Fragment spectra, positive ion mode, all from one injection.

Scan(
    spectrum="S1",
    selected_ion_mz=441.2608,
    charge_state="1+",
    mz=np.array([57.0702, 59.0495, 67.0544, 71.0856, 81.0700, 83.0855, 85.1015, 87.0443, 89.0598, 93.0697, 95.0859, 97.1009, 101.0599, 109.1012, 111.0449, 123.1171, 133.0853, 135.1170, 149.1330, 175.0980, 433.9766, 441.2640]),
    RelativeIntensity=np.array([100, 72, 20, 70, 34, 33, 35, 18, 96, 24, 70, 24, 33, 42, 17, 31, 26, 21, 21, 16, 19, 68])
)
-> Tentatively Triethylene glycol bis(2-ethylhexanoate), CCCCC(CC)C(=O)OCCOCCOCCOC(=O)C(CC)CCCC (C22H42O6, [M+K]+). Another ion of the same compound would help confirm this. Estimated probability 0.63. tR 9.2 min.

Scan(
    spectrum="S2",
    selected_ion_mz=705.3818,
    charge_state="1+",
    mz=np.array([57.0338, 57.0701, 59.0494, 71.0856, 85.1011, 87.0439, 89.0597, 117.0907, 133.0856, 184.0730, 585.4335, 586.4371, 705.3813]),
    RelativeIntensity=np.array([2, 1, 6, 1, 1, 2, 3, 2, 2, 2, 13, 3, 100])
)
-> Small ions: 89.0597 C4H9O2+, 87.0439 C4H7O2+, 59.0494 C3H7O+. tR 8.8 min.

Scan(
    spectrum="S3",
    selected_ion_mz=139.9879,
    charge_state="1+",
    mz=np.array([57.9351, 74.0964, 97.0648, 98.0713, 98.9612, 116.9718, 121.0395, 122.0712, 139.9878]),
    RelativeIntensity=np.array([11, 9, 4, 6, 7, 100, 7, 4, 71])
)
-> Reads as nickel adduct ion (NiC4H6N2+). Estimated probability 0.60. tR 8.9 min.

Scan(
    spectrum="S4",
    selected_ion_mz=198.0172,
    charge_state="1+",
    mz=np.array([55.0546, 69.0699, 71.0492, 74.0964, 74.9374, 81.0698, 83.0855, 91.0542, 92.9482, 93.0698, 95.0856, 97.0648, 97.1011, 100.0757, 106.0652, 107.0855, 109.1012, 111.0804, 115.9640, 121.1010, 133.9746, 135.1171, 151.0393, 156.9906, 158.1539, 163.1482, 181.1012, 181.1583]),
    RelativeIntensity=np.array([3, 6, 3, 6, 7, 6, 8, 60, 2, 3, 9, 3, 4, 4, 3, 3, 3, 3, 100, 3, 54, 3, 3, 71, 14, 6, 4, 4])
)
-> No annotation. tR 8.8 min.

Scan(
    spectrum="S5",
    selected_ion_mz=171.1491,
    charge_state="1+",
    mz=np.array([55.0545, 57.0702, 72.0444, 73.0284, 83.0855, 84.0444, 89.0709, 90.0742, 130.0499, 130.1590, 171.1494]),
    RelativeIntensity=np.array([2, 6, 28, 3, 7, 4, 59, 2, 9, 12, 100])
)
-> Fragment formulas: 89.0709 C3H9N2O+, 84.0444 C4H6NO+, 83.0855 C6H11+, 72.0444 C3H6NO+, 57.0702 C4H9+. Tentatively 3-Cyclohexyl-1,1-dimethylurea, CN(C)C(=O)NC1CCCCC1 (C9H18N2O, [M+H]+). Estimated probability 0.52. tR 8.9 min.
Structure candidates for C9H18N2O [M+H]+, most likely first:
  3-Cyclohexyl-1,1-dimethylurea, CN(C)C(=O)NC1CCCCC1 0.52
  something else 0.48

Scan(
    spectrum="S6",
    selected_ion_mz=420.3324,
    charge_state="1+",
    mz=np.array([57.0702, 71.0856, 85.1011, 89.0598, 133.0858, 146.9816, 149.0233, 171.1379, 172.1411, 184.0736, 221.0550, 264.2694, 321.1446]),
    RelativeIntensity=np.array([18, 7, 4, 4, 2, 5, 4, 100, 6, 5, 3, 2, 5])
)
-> [M+NH4]+ of C22H42O6, probably Triethylene glycol bis(2-ethylhexanoate), CCCCC(CC)C(=O)OCCOCCOCCOC(=O)C(CC)CCCC. Estimated probability 0.72. tR 8.7 min.
Structure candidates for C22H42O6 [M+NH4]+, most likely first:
  Triethylene glycol bis(2-ethylhexanoate), CCCCC(CC)C(=O)OCCOCCOCCOC(=O)C(CC)CCCC 0.72
  something else 0.28

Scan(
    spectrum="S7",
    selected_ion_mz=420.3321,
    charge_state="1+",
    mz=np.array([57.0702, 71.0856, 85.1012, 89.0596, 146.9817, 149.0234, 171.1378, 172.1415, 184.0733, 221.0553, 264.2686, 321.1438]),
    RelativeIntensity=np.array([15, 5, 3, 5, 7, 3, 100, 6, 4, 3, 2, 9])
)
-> Main product ions: 171.1378 C10H19O2+, 71.0856 C5H11+, 57.0702 C4H9+. [M+NH4]+ of C22H42O6; probably Triethylene glycol bis(2-ethylhexanoate), CCCCC(CC)C(=O)OCCOCCOCCOC(=O)C(CC)CCCC or a near isomer. Estimated probability 0.70. tR 9.0 min.
Structure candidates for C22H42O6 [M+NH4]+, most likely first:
  Triethylene glycol bis(2-ethylhexanoate), CCCCC(CC)C(=O)OCCOCCOCCOC(=O)C(CC)CCCC 0.37
  something else 0.63

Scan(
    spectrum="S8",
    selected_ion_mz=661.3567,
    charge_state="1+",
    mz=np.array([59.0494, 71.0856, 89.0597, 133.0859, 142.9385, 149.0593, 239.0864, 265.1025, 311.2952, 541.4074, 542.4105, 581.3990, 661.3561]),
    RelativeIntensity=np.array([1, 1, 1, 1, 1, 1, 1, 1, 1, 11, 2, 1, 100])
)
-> Mass differences fit SO3 to 581.3990. Small ions: 133.0859 C6H13O3+, 89.0597 C4H9O2+, 59.0494 C3H7O+. tR 8.6 min.

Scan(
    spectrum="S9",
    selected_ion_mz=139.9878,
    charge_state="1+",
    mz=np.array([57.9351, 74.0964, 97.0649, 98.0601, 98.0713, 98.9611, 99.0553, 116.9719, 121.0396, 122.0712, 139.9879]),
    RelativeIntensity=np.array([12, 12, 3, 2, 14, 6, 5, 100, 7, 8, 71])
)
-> Likely inorganic or metal-containing ion. A better scan would help confirm this. Estimated probability 0.78. tR 9.0 min.

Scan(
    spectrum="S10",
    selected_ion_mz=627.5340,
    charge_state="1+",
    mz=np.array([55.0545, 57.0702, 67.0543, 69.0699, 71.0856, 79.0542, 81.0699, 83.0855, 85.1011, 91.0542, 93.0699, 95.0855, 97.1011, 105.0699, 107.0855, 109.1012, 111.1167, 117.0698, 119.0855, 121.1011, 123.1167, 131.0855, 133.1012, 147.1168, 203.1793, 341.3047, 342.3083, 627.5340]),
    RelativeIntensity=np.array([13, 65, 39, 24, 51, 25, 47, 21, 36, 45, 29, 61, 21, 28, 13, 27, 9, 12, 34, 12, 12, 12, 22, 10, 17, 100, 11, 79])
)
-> Peaks explained: 341.3047 C21H41O3+, 95.0855 C7H11+, 91.0542 C7H7+, 81.0699 C6H9+, 71.0856 C5H11+, 57.0702 C4H9+. Ion formula probably C41H71O4+. Estimated probability 0.51. tR 9.2 min.

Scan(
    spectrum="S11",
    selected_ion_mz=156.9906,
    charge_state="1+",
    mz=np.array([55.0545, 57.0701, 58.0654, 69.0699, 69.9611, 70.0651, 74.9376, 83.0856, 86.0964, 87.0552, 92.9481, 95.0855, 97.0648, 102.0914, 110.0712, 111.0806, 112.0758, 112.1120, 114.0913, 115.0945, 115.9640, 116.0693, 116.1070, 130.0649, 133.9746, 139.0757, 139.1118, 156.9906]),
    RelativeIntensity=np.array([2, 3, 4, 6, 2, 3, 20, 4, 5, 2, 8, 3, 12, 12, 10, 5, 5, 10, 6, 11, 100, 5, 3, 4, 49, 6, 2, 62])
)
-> Unknown. tR 9.0 min.

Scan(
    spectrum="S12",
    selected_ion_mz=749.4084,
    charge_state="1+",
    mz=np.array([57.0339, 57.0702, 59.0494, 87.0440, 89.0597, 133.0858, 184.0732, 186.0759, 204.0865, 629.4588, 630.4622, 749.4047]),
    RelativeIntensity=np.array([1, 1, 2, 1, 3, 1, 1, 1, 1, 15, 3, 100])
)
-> Small ions: 133.0858 C6H13O3+, 89.0597 C4H9O2+, 59.0494 C3H7O+. tR 8.6 min.

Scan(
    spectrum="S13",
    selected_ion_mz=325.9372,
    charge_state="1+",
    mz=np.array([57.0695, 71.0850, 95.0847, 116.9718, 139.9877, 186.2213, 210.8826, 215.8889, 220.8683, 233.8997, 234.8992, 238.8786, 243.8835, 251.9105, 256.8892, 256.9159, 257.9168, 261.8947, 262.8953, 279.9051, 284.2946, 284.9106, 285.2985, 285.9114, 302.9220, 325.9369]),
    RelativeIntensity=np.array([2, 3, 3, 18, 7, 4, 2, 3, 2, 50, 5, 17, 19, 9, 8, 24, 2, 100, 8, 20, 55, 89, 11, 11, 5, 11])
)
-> Likely inorganic or metal-containing ion. Estimated probability 0.80. tR 8.9 min.

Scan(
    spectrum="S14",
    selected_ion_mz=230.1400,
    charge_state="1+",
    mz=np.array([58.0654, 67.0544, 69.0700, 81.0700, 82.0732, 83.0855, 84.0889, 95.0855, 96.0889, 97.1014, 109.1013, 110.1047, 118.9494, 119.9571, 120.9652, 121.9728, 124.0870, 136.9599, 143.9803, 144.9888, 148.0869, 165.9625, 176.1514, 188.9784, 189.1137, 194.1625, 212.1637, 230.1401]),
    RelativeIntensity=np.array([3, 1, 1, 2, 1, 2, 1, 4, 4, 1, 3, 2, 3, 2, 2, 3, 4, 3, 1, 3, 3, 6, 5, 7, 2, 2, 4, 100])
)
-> Ion formula C12H16N5+; adduct and structure open. A better scan would help confirm this. tR 8.8 min.

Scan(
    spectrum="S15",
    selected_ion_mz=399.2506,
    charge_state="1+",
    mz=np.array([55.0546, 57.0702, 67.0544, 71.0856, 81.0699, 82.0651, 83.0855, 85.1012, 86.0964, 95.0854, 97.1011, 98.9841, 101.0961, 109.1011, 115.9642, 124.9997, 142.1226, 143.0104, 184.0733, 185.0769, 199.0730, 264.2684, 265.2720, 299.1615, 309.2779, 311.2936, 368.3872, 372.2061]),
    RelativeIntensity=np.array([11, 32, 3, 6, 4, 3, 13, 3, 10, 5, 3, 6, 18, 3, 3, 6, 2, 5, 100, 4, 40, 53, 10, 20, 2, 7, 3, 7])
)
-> Small ions: 101.0961 C6H13O+, 83.0855 C6H11+, 57.0702 C4H9+. tR 8.9 min.

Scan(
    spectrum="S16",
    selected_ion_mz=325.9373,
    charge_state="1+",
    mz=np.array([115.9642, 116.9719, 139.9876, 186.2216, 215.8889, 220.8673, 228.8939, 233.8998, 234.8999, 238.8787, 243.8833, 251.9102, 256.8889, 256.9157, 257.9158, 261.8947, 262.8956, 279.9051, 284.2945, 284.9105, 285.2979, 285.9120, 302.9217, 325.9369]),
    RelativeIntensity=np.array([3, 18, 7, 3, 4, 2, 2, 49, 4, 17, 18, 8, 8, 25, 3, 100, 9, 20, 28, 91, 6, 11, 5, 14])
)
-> Likely inorganic or metal-containing ion. Estimated probability 0.80. tR 9.2 min.

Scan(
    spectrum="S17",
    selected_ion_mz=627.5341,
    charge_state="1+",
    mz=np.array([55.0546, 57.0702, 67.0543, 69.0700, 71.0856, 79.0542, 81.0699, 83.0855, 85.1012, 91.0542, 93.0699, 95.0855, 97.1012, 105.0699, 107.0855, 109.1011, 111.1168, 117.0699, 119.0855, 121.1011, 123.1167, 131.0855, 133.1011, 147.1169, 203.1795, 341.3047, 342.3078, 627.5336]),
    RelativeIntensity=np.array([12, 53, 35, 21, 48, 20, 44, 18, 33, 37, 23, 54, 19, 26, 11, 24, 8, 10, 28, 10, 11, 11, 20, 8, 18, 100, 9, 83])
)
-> Ion formula probably C41H71O4+. Estimated probability 0.51. tR 8.8 min.

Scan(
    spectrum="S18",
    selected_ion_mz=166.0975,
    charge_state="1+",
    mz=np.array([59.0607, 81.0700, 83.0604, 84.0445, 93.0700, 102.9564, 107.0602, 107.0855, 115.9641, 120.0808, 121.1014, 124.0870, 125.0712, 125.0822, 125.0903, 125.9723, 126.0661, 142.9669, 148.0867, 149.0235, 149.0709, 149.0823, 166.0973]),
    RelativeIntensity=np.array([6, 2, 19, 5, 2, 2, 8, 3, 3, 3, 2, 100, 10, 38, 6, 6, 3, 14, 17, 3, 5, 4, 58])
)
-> Mass differences fit H2O to 148.0867, C2H2O to 124.0870. Assigned ions: 148.0867 C8H10N3+, 125.0712 C6H9N2O+, 124.0870 C6H10N3+, 107.0602 C6H7N2+, 83.0604 C4H7N2+, 59.0607 C2H7N2+. Likely formula C8H11N3O ([M+H]+, ion C8H12N3O+). Estimated probability 0.86. tR 9.0 min.
Structure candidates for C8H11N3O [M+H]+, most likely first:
  N-(2,5-dimethylpyrimidin-4-yl)acetamide, CC(=O)Nc1nc(C)ncc1C (in silico) 0.09
  CC(=O)Nc1cnc(C)nc1C (in silico) 0.04
  CC(=O)Nc1nc(C)cnc1C (in silico) 0.04
  something else 0.83

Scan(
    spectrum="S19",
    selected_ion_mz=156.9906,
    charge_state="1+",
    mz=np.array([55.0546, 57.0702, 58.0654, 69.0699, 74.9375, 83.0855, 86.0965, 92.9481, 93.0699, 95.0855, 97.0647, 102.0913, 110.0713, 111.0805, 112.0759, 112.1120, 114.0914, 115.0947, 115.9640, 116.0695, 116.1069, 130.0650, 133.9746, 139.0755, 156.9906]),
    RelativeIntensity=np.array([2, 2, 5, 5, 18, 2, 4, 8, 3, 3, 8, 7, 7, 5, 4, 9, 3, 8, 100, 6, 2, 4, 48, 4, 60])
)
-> Likely inorganic or metal-containing ion. Estimated probability 0.80. tR 8.8 min.

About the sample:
Source given for the study: built environment
Instrument: Q Exactive
Preparation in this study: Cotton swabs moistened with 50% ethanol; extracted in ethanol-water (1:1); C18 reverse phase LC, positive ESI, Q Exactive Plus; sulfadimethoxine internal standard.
Run details: material: linoleum surface swab; surface location: floor_lab; extract: 50% ethanol; setting: research building; method: C18 positive ESI Q Exactive Plus
Study: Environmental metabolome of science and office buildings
